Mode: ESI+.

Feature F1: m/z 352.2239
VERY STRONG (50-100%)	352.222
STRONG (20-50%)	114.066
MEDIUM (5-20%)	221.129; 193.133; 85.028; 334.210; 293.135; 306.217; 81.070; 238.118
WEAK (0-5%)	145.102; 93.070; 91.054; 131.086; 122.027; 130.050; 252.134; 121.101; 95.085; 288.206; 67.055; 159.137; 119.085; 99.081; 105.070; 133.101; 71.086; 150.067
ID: Tentative composition C18H30N3O4+. Observed at 204 s.
Peak formulas, by exact mass: m/z 67.055 C5H7+; m/z 71.086 C5H11+; m/z 81.070 C6H9+; m/z 85.028 C4H5O2+; m/z 91.054 C7H7+; m/z 93.070 C7H9+; m/z 95.085 C7H11+; m/z 99.081 C6H11O+; m/z 105.070 C8H9+; m/z 114.066 C4H8N3O+; m/z 119.085 C9H11+; m/z 121.101 C9H13+; m/z 130.050 C5H8NO3+; m/z 131.086 C10H11+; m/z 133.101 C10H13+; m/z 145.102 C11H13+; m/z 150.067 C7H8N3O+; m/z 159.137 C9H19O2+; m/z 193.133 C11H17N2O+; m/z 221.129 C12H17N2O2+; m/z 238.118 C11H16N3O3+; m/z 252.134 C12H18N3O3+; m/z 288.206 C17H26N3O+ (loss of CH2O2 + H2O); m/z 306.217 C17H28N3O2+ (loss of CH2O2); m/z 352.222 C18H30N3O4+ precursor

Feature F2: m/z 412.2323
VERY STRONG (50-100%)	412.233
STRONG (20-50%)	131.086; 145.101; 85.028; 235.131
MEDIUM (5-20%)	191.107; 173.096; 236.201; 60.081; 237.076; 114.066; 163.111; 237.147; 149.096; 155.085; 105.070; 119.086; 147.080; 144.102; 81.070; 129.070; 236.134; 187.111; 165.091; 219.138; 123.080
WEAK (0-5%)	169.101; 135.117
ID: Ion C21H34NO7+, likely [M+H]+ of C21H33NO7; structure open. Observed at 207 s.
Peak formulas, by exact mass: m/z 60.081 C3H10N+; m/z 81.070 C6H9+; m/z 85.028 C4H5O2+; m/z 105.070 C8H9+; m/z 119.086 C9H11+; m/z 123.080 C8H11O+; m/z 129.070 C10H9+; m/z 131.086 C10H11+; m/z 135.117 C10H15+; m/z 144.102 C7H14NO2+; m/z 145.101 C11H13+; m/z 147.080 C10H11O+; m/z 149.096 C10H13O+; m/z 155.085 C12H11+; m/z 163.111 C11H15O+; m/z 165.091 C10H13O2+; m/z 169.101 C13H13+; m/z 173.096 C12H13O+; m/z 187.111 C13H15O+; m/z 191.107 C12H15O2+; m/z 219.138 C14H19O2+; m/z 236.201 C15H26NO+; m/z 237.076 C12H13O5+; m/z 412.233 C21H34NO7+ precursor

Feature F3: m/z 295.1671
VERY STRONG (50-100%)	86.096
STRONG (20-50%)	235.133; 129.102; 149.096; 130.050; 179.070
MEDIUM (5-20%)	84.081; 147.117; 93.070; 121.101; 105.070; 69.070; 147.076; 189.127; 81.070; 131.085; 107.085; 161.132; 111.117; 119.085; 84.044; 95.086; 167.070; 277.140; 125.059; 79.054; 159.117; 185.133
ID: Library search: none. No confident formula. By mass alone: 161.132 C12H17+, 159.117 C12H15+, 149.096 C10H13O+, 147.117 C11H15+, 147.076 C5H11N2O3+, 131.085 C10H11+, 130.050 C5H8NO3+, 129.102 C6H13N2O+, 121.101 C9H13+, 119.085 C9H11+, 111.117 C8H15+, 107.085 C8H11+, 105.070 C8H9+, 95.086 C7H11+, 93.070 C7H9+, 86.096 C5H12N+, 84.081 C5H10N+, 84.044 C4H6NO+, 81.070 C6H9+, 79.054 C6H7+, 69.070 C5H9+. Observed at 207 s.

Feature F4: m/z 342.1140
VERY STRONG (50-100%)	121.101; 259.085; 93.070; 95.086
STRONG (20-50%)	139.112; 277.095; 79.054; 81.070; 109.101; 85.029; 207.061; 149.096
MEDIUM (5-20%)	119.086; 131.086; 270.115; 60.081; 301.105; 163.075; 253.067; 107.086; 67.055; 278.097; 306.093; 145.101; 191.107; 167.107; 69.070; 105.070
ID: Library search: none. Formula candidates: C19H17FNO4+ 0.33. Mass differences fit 2 H2O to 306.093. By mass alone: 149.096 C10H13O+, 145.101 C11H13+, 139.112 C9H15O+, 131.086 C10H11+, 121.101 C9H13+, 119.086 C9H11+, 109.101 C8H13+, 107.086 C8H11+, 105.070 C8H9+, 95.086 C7H11+, 93.070 C7H9+, 85.029 C4H5O2+, 81.070 C6H9+, 79.054 C6H7+, 69.070 C5H9+, 67.055 C5H7+, 60.081 C3H10N+. Observed at 217 s.

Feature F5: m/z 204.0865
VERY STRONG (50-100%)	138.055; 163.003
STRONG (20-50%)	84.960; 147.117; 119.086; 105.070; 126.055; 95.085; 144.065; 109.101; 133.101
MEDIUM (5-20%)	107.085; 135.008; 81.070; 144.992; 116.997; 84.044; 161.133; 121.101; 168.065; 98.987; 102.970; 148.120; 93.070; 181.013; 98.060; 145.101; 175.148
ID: Ion formula C8H14NO5+; adduct and structure open. Observed at 223 s.

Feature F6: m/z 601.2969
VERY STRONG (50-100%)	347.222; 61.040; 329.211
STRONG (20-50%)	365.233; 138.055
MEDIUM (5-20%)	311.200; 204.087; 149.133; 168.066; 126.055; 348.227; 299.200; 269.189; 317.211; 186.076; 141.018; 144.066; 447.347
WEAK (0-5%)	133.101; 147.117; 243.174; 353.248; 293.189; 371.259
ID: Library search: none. Formula candidates: C28H45N2O12+ 0.21. By mass alone: 168.066 C8H10NO3+, 149.133 C11H17+, 144.066 C6H10NO3+, 141.018 C6H5O4+, 138.055 C7H8NO2+, 126.055 C6H8NO2+. Observed at 224 s.

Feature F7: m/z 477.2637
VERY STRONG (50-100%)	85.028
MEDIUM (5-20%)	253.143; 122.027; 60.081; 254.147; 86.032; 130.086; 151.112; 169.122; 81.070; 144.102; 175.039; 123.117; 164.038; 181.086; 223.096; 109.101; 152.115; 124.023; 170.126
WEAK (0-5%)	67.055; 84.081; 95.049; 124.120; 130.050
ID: Tentative composition C22H41N2O7S+. This scan alone may not settle the call. Observed at 225 s.
Peak formulas, by exact mass: m/z 60.081 C3H10N+; m/z 67.055 C5H7+; m/z 81.070 C6H9+; m/z 84.081 C5H10N+; m/z 85.028 C4H5O2+; m/z 95.049 C6H7O+; m/z 109.101 C8H13+; m/z 122.027 C3H8NO2S+; m/z 123.117 C9H15+; m/z 130.050 C5H8NO3+; m/z 130.086 C6H12NO2+; m/z 144.102 C7H14NO2+; m/z 151.112 C10H15O+; m/z 164.038 C5H10NO3S+; m/z 169.122 C10H17O2+; m/z 175.039 C10H7O3+; m/z 181.086 C10H13O3+; m/z 223.096 C12H15O4+; m/z 253.143 C14H21O4+

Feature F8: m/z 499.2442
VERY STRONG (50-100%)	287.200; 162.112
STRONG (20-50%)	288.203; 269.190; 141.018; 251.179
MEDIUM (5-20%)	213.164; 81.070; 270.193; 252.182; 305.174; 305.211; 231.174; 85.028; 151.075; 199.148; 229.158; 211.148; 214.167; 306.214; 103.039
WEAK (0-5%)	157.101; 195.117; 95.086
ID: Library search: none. Formula candidates: C27H35N2O7+ 0.20. By mass alone: 162.112 C7H16NO3+, 103.039 C4H7O3+, 85.028 C4H5O2+, 81.070 C6H9+. Observed at 239 s.

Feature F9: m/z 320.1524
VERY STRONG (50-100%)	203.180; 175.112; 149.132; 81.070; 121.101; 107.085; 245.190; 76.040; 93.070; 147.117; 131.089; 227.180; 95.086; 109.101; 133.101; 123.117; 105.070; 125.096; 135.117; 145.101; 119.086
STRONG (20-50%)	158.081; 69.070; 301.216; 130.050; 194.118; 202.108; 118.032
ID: Ion C14H26NO5S+, likely [M+H]+ of C14H25NO5S; structure open. This scan alone may not settle the call. Observed at 252 s.
Structure candidates for C14H25NO5S [M+H]+, most likely first: CCCCCC1OC(O)CC1SCC(NC(C)=O)C(=O)O 11%; CCCCCC(O)C(CC=O)SCC(NC(C)=O)C(=O)O 3%; CCCCCCC(CC(=O)O)SCC(NC(C)=O)C(=O)O (in silico) 3%; none of these 83%
Peak formulas, by exact mass: m/z 69.070 C5H9+; m/z 76.040 C2H6NO2+; m/z 81.070 C6H9+; m/z 93.070 C7H9+; m/z 95.086 C7H11+; m/z 105.070 C8H9+; m/z 107.085 C8H11+; m/z 109.101 C8H13+; m/z 118.032 C4H8NOS+; m/z 119.086 C9H11+; m/z 121.101 C9H13+; m/z 123.117 C9H15+; m/z 125.096 C8H13O+; m/z 130.050 C5H8NO3+; m/z 131.089 C7H15S+; m/z 133.101 C10H13+; m/z 135.117 C10H15+; m/z 145.101 C11H13+; m/z 147.117 C11H15+; m/z 149.132 C11H17+; m/z 158.081 C7H12NO3+; m/z 175.112 C12H15O+; m/z 194.118 C11H16NO2+; m/z 202.108 C9H16NO4+

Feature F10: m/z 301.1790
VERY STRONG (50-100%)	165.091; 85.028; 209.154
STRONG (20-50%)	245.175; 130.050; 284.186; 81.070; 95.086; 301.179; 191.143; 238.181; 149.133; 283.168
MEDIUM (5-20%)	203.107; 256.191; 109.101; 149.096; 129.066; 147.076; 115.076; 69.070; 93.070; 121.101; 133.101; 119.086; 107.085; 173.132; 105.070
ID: Tentative composition C19H25O3+. May be an in-source fragment. Observed at 260 s.
Peak formulas, by exact mass: m/z 69.070 C5H9+; m/z 81.070 C6H9+; m/z 85.028 C4H5O2+; m/z 93.070 C7H9+; m/z 95.086 C7H11+; m/z 105.070 C8H9+; m/z 107.085 C8H11+; m/z 109.101 C8H13+; m/z 115.076 C6H11O2+; m/z 119.086 C9H11+; m/z 121.101 C9H13+; m/z 133.101 C10H13+; m/z 149.096 C10H13O+; m/z 149.133 C11H17+; m/z 165.091 C10H13O2+; m/z 173.132 C13H17+; m/z 191.143 C13H19O+; m/z 203.107 C13H15O2+ (loss of C6H10O); m/z 209.154 C13H21O2+ (loss of C6H4O); m/z 283.168 C19H23O2+ (loss of H2O); m/z 301.179 C19H25O3+ precursor

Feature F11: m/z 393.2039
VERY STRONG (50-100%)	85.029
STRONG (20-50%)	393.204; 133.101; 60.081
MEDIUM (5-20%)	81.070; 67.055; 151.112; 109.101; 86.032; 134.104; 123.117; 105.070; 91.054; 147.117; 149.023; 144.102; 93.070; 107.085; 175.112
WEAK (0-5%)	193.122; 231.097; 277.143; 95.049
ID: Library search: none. Formula candidates: C17H33N2O6S+ 0.12. By mass alone: 151.112 C10H15O+, 147.117 C11H15+, 144.102 C7H14NO2+, 133.101 C10H13+, 123.117 C9H15+, 109.101 C8H13+, 107.085 C8H11+, 105.070 C8H9+, 93.070 C7H9+, 91.054 C7H7+, 85.029 C4H5O2+, 81.070 C6H9+, 67.055 C5H7+, 60.081 C3H10N+. Observed at 269 s.

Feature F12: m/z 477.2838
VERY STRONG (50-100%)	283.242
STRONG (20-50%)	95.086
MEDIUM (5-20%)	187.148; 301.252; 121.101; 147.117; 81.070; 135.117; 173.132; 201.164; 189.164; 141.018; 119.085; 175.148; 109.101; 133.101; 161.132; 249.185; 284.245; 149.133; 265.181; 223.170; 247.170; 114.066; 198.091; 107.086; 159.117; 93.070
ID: Tentative composition C27H41O7+. Observed at 270 s.
Peak formulas, by exact mass: m/z 81.070 C6H9+; m/z 93.070 C7H9+; m/z 95.086 C7H11+; m/z 107.086 C8H11+; m/z 109.101 C8H13+; m/z 119.085 C9H11+; m/z 121.101 C9H13+; m/z 133.101 C10H13+; m/z 135.117 C10H15+; m/z 141.018 C6H5O4+; m/z 147.117 C11H15+; m/z 149.133 C11H17+; m/z 159.117 C12H15+; m/z 161.132 C12H17+; m/z 173.132 C13H17+; m/z 175.148 C13H19+; m/z 187.148 C14H19+; m/z 189.164 C14H21+; m/z 201.164 C15H21+; m/z 223.170 C14H23O2+; m/z 247.170 C16H23O2+; m/z 249.185 C16H25O2+; m/z 265.181 C16H25O3+; m/z 283.242 C21H31+; m/z 301.252 C21H33O+

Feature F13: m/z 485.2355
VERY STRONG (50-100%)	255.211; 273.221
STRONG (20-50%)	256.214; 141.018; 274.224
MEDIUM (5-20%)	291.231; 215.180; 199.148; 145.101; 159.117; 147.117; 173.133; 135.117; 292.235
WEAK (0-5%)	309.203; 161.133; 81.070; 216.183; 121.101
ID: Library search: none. No confident formula. By mass alone: 173.133 C13H17+, 159.117 C12H15+, 147.117 C11H15+, 145.101 C11H13+, 135.117 C10H15+. Observed at 271 s.

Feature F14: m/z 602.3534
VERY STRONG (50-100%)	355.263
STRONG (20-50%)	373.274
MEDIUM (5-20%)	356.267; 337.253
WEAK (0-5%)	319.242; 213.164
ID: Ion formula C30H52NO11+; adduct and structure open. Some main peaks are unassigned, so the spectrum may be mixed. Observed at 271 s.

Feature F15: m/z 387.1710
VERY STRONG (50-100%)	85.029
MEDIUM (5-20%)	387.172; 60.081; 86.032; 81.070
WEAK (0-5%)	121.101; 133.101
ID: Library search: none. Formula candidates: C21H24FN2O4+ 0.54. If right, neutral C21H23FN2O4, [M+H]+. If C21H24FN2O4+: main product ions: 133.101 C10H13+, 121.101 C9H13+, 85.029 C4H5O2+, 81.070 C6H9+, 60.081 C3H10N+. Observed at 285 s.

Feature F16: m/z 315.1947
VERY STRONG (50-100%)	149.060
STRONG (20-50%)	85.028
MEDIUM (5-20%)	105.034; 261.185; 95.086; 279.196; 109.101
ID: Ion C20H27O3+, likely [M+H]+ of C20H26O3; structure open. Observed at 292 s.
Structure candidates for C20H26O3 [M+H]+, most likely first: Estradiol acetate, CC(=O)Oc1ccc2c(c1)CCC1C2CCC2(C)C(O)CCC12 34%; 4-Oxoretinoic acid, CC(C=CC1=C(C)C(=O)CCC1(C)C)=CC=CC(C)=CC(=O)O 14%; none of these 52%
Peak formulas, by exact mass: m/z 85.028 C4H5O2+; m/z 95.086 C7H11+; m/z 105.034 C7H5O+; m/z 109.101 C8H13+; m/z 149.060 C9H9O2+; m/z 261.185 C17H25O2+ (loss of C3H2O)

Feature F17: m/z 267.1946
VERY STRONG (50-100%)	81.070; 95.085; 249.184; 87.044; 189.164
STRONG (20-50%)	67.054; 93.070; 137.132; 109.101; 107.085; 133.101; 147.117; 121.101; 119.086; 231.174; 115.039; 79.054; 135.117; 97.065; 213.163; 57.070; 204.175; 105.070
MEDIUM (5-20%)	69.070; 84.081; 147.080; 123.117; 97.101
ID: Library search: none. No confident formula. Mass differences fit H2O to 249.184, 2 H2O to 231.174, 3 H2O to 213.163. By mass alone: 147.117 C11H15+, 137.132 C10H17+, 135.117 C10H15+, 133.101 C10H13+, 123.117 C9H15+, 121.101 C9H13+, 119.086 C9H11+, 115.039 C5H7O3+, 109.101 C8H13+, 107.085 C8H11+, 105.070 C8H9+, 97.101 C7H13+, 97.065 C6H9O+, 95.085 C7H11+, 93.070 C7H9+, 87.044 C4H7O2+, 81.070 C6H9+, 79.054 C6H7+, 69.070 C5H9+, 67.054 C5H7+, 57.070 C4H9+. Observed at 295 s.

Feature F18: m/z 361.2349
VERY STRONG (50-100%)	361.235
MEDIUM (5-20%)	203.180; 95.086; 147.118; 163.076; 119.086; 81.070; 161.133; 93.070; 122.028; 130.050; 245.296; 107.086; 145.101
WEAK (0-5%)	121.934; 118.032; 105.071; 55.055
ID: Tentative composition C20H34NaO4+. Observed at 305 s.
Peak formulas, by exact mass: m/z 55.055 C4H7+; m/z 81.070 C6H9+; m/z 93.070 C7H9+; m/z 95.086 C7H11+; m/z 105.071 C8H9+; m/z 107.086 C8H11+; m/z 119.086 C9H11+; m/z 145.101 C11H13+; m/z 147.118 C11H15+; m/z 161.133 C12H17+; m/z 163.076 C10H11O2+; m/z 203.180 C15H23+; m/z 361.235 C20H34NaO4+ precursor

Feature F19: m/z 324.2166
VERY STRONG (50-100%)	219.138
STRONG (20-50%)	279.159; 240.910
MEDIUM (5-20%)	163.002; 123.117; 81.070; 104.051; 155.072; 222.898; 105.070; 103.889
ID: Ion C18H30NO4+, likely [M+NH4]+ of C18H26O4; structure open. Observed at 321 s.
Peak formulas, by exact mass: m/z 81.070 C6H9+; m/z 105.070 C8H9+; m/z 123.117 C9H15+; m/z 219.138 C14H19O2+; m/z 279.159 C16H23O4+ (loss of C2H7N)

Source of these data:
Sample origin: Homo sapiens
Instrument: Q Exactive
Material: urine
Method: C18 RP-UHPLC, positive mode, Q Exactive
Project: IIN - Seed Urine Data
